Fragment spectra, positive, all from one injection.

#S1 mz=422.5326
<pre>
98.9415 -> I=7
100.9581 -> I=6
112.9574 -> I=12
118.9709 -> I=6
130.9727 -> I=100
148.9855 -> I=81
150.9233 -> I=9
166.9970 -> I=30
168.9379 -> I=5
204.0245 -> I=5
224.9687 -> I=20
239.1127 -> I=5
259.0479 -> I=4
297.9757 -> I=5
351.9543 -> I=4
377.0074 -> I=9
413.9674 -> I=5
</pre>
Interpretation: Reads as inorganic or metal-containing ion. (p = 0.80). Eluted at 4.3 min.

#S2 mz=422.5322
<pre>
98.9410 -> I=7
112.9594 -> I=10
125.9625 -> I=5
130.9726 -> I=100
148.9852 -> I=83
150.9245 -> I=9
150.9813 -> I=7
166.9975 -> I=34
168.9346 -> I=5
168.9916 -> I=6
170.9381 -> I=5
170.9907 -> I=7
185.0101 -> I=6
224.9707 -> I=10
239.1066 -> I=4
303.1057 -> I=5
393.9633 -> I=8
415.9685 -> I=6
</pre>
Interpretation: Reads as inorganic or metal-containing ion. (p = 0.80). Eluted at 4.3 min.

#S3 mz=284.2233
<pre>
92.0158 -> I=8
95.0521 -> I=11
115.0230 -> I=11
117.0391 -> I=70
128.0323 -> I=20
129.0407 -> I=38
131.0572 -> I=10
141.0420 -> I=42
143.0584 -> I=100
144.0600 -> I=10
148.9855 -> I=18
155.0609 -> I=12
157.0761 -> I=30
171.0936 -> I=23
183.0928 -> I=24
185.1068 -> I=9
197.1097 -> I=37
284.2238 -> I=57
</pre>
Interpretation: No annotation. Eluted at 4.3 min.

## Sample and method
Mass spectrometer: impact HD
Run type: pooled QC
Dataset: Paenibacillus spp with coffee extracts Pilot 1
